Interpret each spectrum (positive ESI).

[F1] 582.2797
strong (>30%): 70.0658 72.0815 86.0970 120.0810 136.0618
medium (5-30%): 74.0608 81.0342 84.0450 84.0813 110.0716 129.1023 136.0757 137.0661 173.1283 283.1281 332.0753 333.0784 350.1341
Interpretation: Small ions: 173.1283 C8H17N2O2+, 136.0757 C8H10NO+, 136.0618 C5H6N5+, 129.1023 C6H13N2O+, 120.0810 C8H10N+, 110.0716 C5H8N3+, 86.0970 C5H12N+, 84.0813 C5H10N+, 84.0450 C4H6NO+, 81.0342 C5H5O+. Commonly read as 136.0757 (tyrosine immonium), 136.0618 (protonated adenine), 120.0810 (phenylalanine immonium), though other structures fit. Retention 8.0 min.

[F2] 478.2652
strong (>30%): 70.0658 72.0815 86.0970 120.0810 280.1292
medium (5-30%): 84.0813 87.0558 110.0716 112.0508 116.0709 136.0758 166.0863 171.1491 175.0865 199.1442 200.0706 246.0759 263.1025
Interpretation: Small ions: 171.1491 C9H19N2O+, 136.0758 C8H10NO+, 120.0810 C8H10N+, 116.0709 C5H10NO2+, 112.0508 C4H6N3O+, 110.0716 C5H8N3+, 87.0558 C3H7N2O+, 86.0970 C5H12N+, 84.0813 C5H10N+. Commonly read as 120.0810 (phenylalanine immonium), 110.0716 (histidine immonium), 86.0970 (leucine or isoleucine immonium), though other structures fit. Retention 8.0 min.

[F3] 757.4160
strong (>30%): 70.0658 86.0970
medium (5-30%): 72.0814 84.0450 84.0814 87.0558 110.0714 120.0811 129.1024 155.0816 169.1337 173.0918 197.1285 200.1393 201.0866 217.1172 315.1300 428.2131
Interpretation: Small ions: 169.1337 C9H17N2O+, 155.0816 C7H11N2O2+, 129.1024 C6H13N2O+, 120.0811 C8H10N+, 110.0714 C5H8N3+, 87.0558 C3H7N2O+, 86.0970 C5H12N+, 84.0814 C5H10N+, 84.0450 C4H6NO+. Commonly read as 86.0970 (leucine or isoleucine immonium), though other structures fit. Retention 8.0 min.

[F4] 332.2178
strong (>30%): 86.0970 [C5H12N+] 87.1002 173.1285 [C8H17N2O2+] 174.1321
medium (5-30%): 70.0658 [C4H8N+] 72.0815 [C4H10N+] 84.0450 [C4H6NO+] 84.0813 [C5H10N+] 87.0558 [C3H7N2O+] 120.0810 [C8H10N+] 128.1071 [C7H14NO+] 132.1020 [C6H14NO2+] 136.0617 [C4H10NO4+] 137.0663 201.1233 [C9H17N2O3+] 202.1265 220.1371
weak (<5%): 116.0708 [C5H10NO2+]
Interpretation: [M+H]+ of C15H29N3O5; a weak lead is Ser-Ile-Leu, CCC(C)C(NC(=O)C(N)CO)C(=O)NC(CC(C)C)C(=O)O or something close to it. Estimated probability 0.51. Retention 8.0 min.

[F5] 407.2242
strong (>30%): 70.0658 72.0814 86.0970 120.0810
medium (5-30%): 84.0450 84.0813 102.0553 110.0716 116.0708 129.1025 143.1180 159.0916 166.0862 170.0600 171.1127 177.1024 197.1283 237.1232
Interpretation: Small ions: 171.1127 C8H15N2O2+, 159.0916 C10H11N2+, 143.1180 C7H15N2O+, 129.1025 C6H13N2O+, 120.0810 C8H10N+, 116.0708 C5H10NO2+, 110.0716 C5H8N3+, 102.0553 C4H8NO2+, 86.0970 C5H12N+, 84.0813 C5H10N+, 84.0450 C4H6NO+. Commonly read as 120.0810 (phenylalanine immonium), 110.0716 (histidine immonium), 86.0970 (leucine or isoleucine immonium), though other structures fit. Retention 8.0 min.

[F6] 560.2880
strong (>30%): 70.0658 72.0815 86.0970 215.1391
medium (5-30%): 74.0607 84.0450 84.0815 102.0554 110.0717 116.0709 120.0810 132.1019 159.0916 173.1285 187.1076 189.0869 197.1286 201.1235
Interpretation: Small ions: 173.1285 C8H17N2O2+, 159.0916 C10H11N2+, 132.1019 C6H14NO2+, 120.0810 C8H10N+, 116.0709 C5H10NO2+, 110.0717 C5H8N3+, 102.0554 C4H8NO2+, 86.0970 C5H12N+, 84.0450 C4H6NO+. Commonly read as 159.0916 (tryptophan immonium), 120.0810 (phenylalanine immonium), 110.0717 (histidine immonium), though other structures fit. Retention 8.0 min.

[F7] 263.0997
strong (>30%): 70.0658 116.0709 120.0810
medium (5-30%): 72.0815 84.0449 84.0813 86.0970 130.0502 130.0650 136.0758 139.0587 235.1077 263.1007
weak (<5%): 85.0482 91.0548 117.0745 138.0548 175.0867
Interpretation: Small ions: 136.0758 C8H10NO+, 130.0502 C5H8NO3+, 120.0810 C8H10N+, 116.0709 C5H10NO2+, 86.0970 C5H12N+, 84.0813 C5H10N+, 84.0449 C4H6NO+. Commonly read as 120.0810 (phenylalanine immonium), though other structures fit. Retention 8.0 min.

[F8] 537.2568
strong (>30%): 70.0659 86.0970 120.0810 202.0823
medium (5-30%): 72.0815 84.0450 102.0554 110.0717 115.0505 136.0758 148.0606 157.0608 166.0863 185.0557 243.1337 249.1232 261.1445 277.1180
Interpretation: Small ions: 157.0608 C6H9N2O3+, 148.0606 C5H10NO4+, 136.0758 C8H10NO+, 120.0810 C8H10N+, 115.0505 C4H7N2O2+, 110.0717 C5H8N3+, 102.0554 C4H8NO2+, 86.0970 C5H12N+, 84.0450 C4H6NO+. Commonly read as 136.0758 (tyrosine immonium), 120.0810 (phenylalanine immonium), 86.0970 (leucine or isoleucine immonium), though other structures fit. Retention 8.1 min.

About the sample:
Species: Streptomyces clavuligerus
Strain: ATCC 27064
Project: Streptomyces clavuligerus Lab
